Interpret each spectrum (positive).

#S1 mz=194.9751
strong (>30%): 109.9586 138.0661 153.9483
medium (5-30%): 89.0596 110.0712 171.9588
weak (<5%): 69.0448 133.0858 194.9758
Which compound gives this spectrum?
Formula: undetermined. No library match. RT = 2.3 min

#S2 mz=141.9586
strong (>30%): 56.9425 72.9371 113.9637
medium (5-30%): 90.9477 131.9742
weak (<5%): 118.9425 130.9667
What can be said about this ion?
Likely inorganic or metal-containing ion. RT = 2.3 min

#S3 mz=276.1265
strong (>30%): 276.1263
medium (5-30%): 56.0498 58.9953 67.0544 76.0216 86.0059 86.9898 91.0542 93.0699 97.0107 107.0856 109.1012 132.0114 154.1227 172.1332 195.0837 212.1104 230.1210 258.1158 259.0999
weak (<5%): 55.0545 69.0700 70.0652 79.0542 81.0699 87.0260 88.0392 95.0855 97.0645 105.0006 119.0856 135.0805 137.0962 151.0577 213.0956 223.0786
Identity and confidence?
[M+H]+ of C12H21NO4S; best candidate, uncertain: 2-(7-carboxyheptyl)-1,3-thiazolidine-4-carboxylic acid, O=C(O)CCCCCCCC1NC(C(=O)O)CS1. RT = 2.3 min.
Candidates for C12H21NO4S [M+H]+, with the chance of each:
0.68 2-(7-carboxyheptyl)-1,3-thiazolidine-4-carboxylic acid, O=C(O)CCCCCCCC1NC(C(=O)O)CS1
0.32 none of these
Peaks:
55.0545 = C4H7+
56.0498 = C3H6N+
58.9953 = C2H3S+
67.0544 = C5H7+
69.0700 = C5H9+
70.0652 = C4H8N+
76.0216 = C2H6NS+
79.0542 = C6H7+ (loss of C6H15NO4S)
81.0699 = C6H9+ (loss of C6H13NO4S)
86.0059 = C3H4NS+ (loss of C9H18O4)
86.9898 = C3H3OS+ (loss of C9H19NO3)
87.0260 = C4H7S+ (loss of C8H15NO4)
88.0392 = C3H6NO2+ (loss of C9H16O2S)
91.0542 = C7H7+ (loss of C5H15NO4S)
93.0699 = C7H9+ (loss of C5H13NO4S)
95.0855 = C7H11+ (loss of C5H11NO4S)
97.0107 = C5H5S+ (loss of C7H17NO4)
97.0645 = C6H9O+ (loss of C6H13NO3S)
105.0006 = C3H5O2S+ (loss of C9H17NO2)
107.0856 = C8H11+ (loss of C4H11NO4S)
109.1012 = C8H13+ (loss of C4H9NO4S)
119.0856 = C9H11+ (loss of C3H11NO4S)
132.0114 = C4H6NO2S+ (loss of C8H16O2)
135.0805 = C9H11O+ (loss of C3H11NO3S)
137.0962 = C9H13O+ (loss of C3H9NO3S)
151.0577 = C9H11S+ (loss of C3H11NO4)
154.1227 = C9H16NO+ (loss of C3H6O3S)
172.1332 = C9H18NO2+ (loss of C3H4O2S)
195.0837 = C11H15OS+ (loss of CH7NO3)
212.1104 = C11H18NOS+ (loss of CH2O2 + H2O)
223.0786 = C12H15O2S+ (loss of 2 H2O + NH3)
230.1210 = C11H20NO2S+ (loss of CH2O2)
258.1158 = C12H20NO3S+ (loss of H2O)
259.0999 = C12H19O4S+ (loss of NH3)
276.1263 = C12H22NO4S+ precursor

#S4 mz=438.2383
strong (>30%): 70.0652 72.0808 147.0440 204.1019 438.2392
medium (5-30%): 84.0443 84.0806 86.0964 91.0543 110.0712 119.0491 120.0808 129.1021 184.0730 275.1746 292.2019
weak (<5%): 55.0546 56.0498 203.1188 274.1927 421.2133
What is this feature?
[M+H]+ of C25H31N3O4; best candidate, uncertain: Dicoumaroyl Spermidine, O=C(C=Cc1ccc(O)cc1)NCCCCNCCCNC(=O)C=Cc1ccc(O)cc1. RT = 2.3 min.
Candidates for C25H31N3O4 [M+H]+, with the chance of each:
0.51 Dicoumaroyl Spermidine, O=C(C=Cc1ccc(O)cc1)NCCCCNCCCNC(=O)C=Cc1ccc(O)cc1
0.09 O=C1CC(c2ccc(O)cc2)NCCCN(C(=O)C=Cc2ccc(O)cc2)CCCCN1
0.03 O=C1CC(c2ccc(O)cc2)NCCCCN(C(=O)C=Cc2ccc(O)cc2)CCCN1 (in silico)
0.37 none of these
Peaks:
56.0498 = C3H6N+
70.0652 = C4H8N+
72.0808 = C4H10N+
84.0443 = C4H6NO+
84.0806 = C5H10N+
86.0964 = C5H12N+
91.0543 = C7H7+
110.0712 = C5H8N3+
119.0491 = C8H7O+
120.0808 = C8H10N+
129.1021 = C6H13N2O+
147.0440 = C9H7O2+
204.1019 = C12H14NO2+
275.1746 = C16H23N2O2+ (loss of C9H9NO2)
292.2019 = C16H26N3O2+ (loss of C9H6O2)
438.2392 = C25H32N3O4+ precursor

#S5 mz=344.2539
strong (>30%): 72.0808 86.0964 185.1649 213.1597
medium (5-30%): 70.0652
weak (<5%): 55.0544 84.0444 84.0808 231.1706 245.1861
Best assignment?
Tentatively Val-Leu-Ile, CCC(C)C(NC(=O)C(CC(C)C)NC(=O)C(N)C(C)C)C(=O)O or a related isomer (C17H33N3O4, [M+H]+). RT = 2.3 min.
Candidates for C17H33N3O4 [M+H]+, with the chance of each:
0.06 Val-Ile-Ile, CCC(C)C(NC(=O)C(NC(=O)C(N)C(C)C)C(C)CC)C(=O)O
0.04 Val-Ile-Leu, CCC(C)C(NC(=O)C(N)C(C)C)C(=O)NC(CC(C)C)C(=O)O
0.03 Val-Leu-Ile, CCC(C)C(NC(=O)C(CC(C)C)NC(=O)C(N)C(C)C)C(=O)O
0.87 none of these
Peaks:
70.0652 = C4H8N+
72.0808 = C4H10N+
84.0444 = C4H6NO+
86.0964 = C5H12N+
185.1649 = C10H21N2O+ (loss of C7H13NO3)
213.1597 = C11H21N2O2+ (loss of C6H13NO2)
231.1706 = C11H23N2O3+ (loss of C6H11NO)

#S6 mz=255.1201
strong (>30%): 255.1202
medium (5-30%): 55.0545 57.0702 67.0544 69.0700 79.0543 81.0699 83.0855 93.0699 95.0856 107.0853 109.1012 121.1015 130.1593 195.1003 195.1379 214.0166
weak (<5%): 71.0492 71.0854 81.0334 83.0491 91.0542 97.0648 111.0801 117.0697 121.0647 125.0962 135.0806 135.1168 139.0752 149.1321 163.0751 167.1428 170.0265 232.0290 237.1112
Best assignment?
Best ion formula, uncertain: C11H20NaO5+. The call may need more than this one scan. RT = 2.3 min.
Peaks:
55.0545 = C4H7+
57.0702 = C4H9+ (loss of C7H11NaO5)
67.0544 = C5H7+ (loss of C6H13NaO5)
69.0700 = C5H9+ (loss of C6H11NaO5)
71.0492 = C4H7O+ (loss of C7H13NaO4)
71.0854 = C5H11+ (loss of C6H9NaO5)
79.0543 = C6H7+ (loss of C5H13NaO5)
81.0334 = C5H5O+ (loss of C6H15NaO4)
81.0699 = C6H9+ (loss of C5H11NaO5)
83.0491 = C5H7O+ (loss of C6H13NaO4)
83.0855 = C6H11+ (loss of C5H9NaO5)
91.0542 = C7H7+ (loss of C4H13NaO5)
93.0699 = C7H9+ (loss of C4H11NaO5)
95.0856 = C7H11+ (loss of C4H9NaO5)
97.0648 = C6H9O+ (loss of C5H11NaO4)
107.0853 = C8H11+ (loss of C3H9NaO5)
109.1012 = C8H13+ (loss of C3H7NaO5)
111.0801 = C7H11O+ (loss of C4H9NaO4)
117.0697 = C9H9+ (loss of C2H11NaO5)
121.0647 = C8H9O+ (loss of C3H11NaO4)
121.1015 = C9H13+ (loss of C2H7NaO5)
125.0962 = C8H13O+ (loss of C3H7NaO4)
135.0806 = C9H11O+ (loss of C2H9NaO4)
135.1168 = C10H15+ (loss of CH5NaO5)
139.0752 = C8H11O2+ (loss of C3H9NaO3)
163.0751 = C10H11O2+ (loss of CH9NaO3)
255.1202 = C11H20NaO5+ precursor

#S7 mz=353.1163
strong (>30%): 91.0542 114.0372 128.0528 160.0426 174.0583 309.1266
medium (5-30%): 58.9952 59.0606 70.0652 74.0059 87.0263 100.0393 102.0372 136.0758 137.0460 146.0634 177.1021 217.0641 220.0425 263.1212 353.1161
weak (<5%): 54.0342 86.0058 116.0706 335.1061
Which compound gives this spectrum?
[M+H]+ of C16H20N2O5S; best candidate, uncertain: Benzylpenicilloic acid, CC1(C)SC(C(NC(=O)Cc2ccccc2)C(=O)O)NC1C(=O)O. RT = 2.4 min.
Candidates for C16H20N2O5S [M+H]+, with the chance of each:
0.70 Benzylpenicilloic acid, CC1(C)SC(C(NC(=O)Cc2ccccc2)C(=O)O)NC1C(=O)O
0.07 CC1(C)C(C(=O)O)N2C(=O)C(NC(=O)Cc3ccccc3)C2[SH]1O
0.23 none of these
Peaks:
54.0342 = C3H4N+
58.9952 = C2H3S+
59.0606 = C2H7N2+
70.0652 = C4H8N+
74.0059 = C2H4NS+
87.0263 = C4H7S+
91.0542 = C7H7+
100.0393 = C4H6NO2+
102.0372 = C4H8NS+
114.0372 = C5H8NS+
128.0528 = C6H10NS+
136.0758 = C8H10NO+
146.0634 = C6H12NOS+
160.0426 = C6H10NO2S+ (loss of C10H11NO3)
174.0583 = C7H12NO2S+ (loss of C9H9NO3)
177.1021 = C10H13N2O+ (loss of C6H8O4S)
217.0641 = C8H13N2O3S+ (loss of C8H8O2)
220.0425 = C11H10NO2S+ (loss of C5H11NO3)
263.1212 = C14H19N2OS+ (loss of C2H2O4)
309.1266 = C15H21N2O3S+ (loss of CO2)
335.1061 = C16H19N2O4S+ (loss of H2O)
353.1161 = C16H21N2O5S+ precursor

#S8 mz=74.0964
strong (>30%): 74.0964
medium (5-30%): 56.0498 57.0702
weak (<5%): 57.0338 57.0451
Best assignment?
Composition C4H12N+; not identified further. Class: Organonitrogen compounds. RT = 2.4 min.
Peaks:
57.0702 = C4H9+ (loss of NH3)
74.0964 = C4H12N+ precursor

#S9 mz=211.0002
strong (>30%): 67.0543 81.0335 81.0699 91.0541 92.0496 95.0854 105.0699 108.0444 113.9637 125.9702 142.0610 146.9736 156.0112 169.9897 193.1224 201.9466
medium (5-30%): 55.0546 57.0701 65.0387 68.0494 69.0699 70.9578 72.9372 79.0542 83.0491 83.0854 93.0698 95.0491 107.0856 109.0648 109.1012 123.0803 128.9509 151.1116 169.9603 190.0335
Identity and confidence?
Low-mass fragments fit 55.0546 C4H7+. Formula: undetermined. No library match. RT = 2.4 min

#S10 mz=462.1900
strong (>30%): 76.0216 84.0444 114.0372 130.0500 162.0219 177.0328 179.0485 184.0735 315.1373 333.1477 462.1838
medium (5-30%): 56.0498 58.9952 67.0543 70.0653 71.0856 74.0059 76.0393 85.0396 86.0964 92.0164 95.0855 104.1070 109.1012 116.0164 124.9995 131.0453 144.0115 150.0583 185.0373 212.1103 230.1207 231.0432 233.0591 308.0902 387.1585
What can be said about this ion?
Neutral losses: C2H5NO2 to 387.1585, C5H7NO3 to 333.1477. Ranked ion formulas (unconfirmed): C19H32N3O8S+, score 0.56. Top candidate: [M+H]+ of C19H31N3O8S. Under C19H32N3O8S+: fragment formulas: 387.1585 C17H27N2O6S+, 333.1477 C14H25N2O5S+, 315.1373 C14H23N2O4S+, 308.0902 C10H18N3O6S+, 230.1207 C11H20NO2S+, 212.1103 C11H18NOS+, 185.0373 C7H9N2O2S+, 162.0219 C5H8NO3S+, 150.0583 C5H12NO2S+, 144.0115 C5H6NO2S+, 131.0453 C4H7N2O3+, 130.0500 C5H8NO3+, 116.0164 C4H6NOS+, 114.0372 C5H8NS+, 109.1012 C8H13+, 104.1070 C5H14NO+, 95.0855 C7H11+, 92.0164 C2H6NOS+, 86.0964 C5H12N+, 85.0396 C3H5N2O+, 84.0444 C4H6NO+, 76.0393 C2H6NO2+, 76.0216 C2H6NS+, 74.0059 C2H4NS+, 71.0856 C5H11+, 70.0653 C4H8N+, 67.0543 C5H7+, 58.9952 C2H3S+, 56.0498 C3H6N+. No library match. RT = 2.4 min

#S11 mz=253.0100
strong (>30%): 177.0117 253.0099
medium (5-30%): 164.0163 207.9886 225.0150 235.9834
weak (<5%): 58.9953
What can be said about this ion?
[M+H]+ of C10H8N2O2S2; best candidate, uncertain: Oc1ccc2nc(C3=NC(O)CS3)sc2c1. RT = 2.4 min.
Candidates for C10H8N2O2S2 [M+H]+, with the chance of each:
0.62 Oc1ccc2nc(C3=NC(O)CS3)sc2c1
0.03 Oc1cccc2sc(C3=NC(O)CS3)nc12 (in silico)
0.35 none of these
Peaks:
58.9953 = C2H3S+ (loss of C8H6N2O2S)
164.0163 = C8H6NOS+ (loss of C2H3NOS)
177.0117 = C8H5N2OS+ (loss of C2H4OS)
207.9886 = C9H6NOS2+ (loss of CH3NO)
225.0150 = C9H9N2OS2+ (loss of CO)
235.9834 = C10H6NO2S2+ (loss of NH3)
253.0099 = C10H9N2O2S2+ precursor

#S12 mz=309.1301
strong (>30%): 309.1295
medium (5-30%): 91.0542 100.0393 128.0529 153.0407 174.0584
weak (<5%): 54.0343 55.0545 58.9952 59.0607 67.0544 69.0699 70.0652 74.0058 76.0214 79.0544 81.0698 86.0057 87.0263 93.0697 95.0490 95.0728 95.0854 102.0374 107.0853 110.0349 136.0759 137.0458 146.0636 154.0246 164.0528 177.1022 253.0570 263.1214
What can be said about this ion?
Composition C14H22NaO6+; not identified further. Another ion of the same compound would help confirm this. RT = 2.4 min

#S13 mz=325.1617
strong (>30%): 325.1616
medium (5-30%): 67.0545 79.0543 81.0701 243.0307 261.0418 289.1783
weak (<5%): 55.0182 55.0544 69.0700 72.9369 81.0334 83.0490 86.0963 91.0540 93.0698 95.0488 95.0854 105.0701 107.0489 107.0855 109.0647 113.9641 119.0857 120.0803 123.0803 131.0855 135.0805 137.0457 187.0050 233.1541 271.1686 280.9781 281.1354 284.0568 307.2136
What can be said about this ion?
Low-mass fragments fit 137.0457 C5H5N4O+, 135.0805 C9H11O+, 131.0855 C10H11+, 123.0803 C8H11O+, 120.0803 C8H10N+, 119.0857 C9H11+, 109.0647 C7H9O+, 107.0855 C8H11+, 107.0489 C7H7O+, 105.0701 C8H9+, 95.0854 C7H11+, 93.0698 C7H9+, 91.0540 C7H7+, 86.0963 C5H12N+, 83.0490 C5H7O+, 81.0701 C6H9+, 81.0334 C5H5O+, 79.0543 C6H7+, 69.0700 C5H9+, 67.0545 C5H7+, 55.0544 C4H7+, 55.0182 C3H3O+. Possible markers: 91.0540 (benzyl or tropylium). Formula: undetermined. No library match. RT = 2.4 min

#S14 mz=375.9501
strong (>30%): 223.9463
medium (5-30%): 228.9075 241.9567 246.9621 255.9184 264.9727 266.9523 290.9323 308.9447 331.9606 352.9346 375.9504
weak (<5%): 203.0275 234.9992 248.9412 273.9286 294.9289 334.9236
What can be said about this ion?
Likely inorganic or metal-containing ion. RT = 2.4 min

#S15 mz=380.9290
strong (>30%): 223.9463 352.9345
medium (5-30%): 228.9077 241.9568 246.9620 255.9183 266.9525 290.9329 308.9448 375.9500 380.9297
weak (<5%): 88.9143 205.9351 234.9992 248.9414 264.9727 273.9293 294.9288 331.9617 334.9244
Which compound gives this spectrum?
Likely inorganic or metal-containing ion. RT = 2.4 min

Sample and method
MS platform: Q Exactive
Preparation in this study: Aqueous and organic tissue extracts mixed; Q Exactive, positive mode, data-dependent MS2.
Run type: pooled QC
Method: Q Exactive, positive mode, ddMS2
Dataset: Mice GIMap Oesophagus Positive
Repository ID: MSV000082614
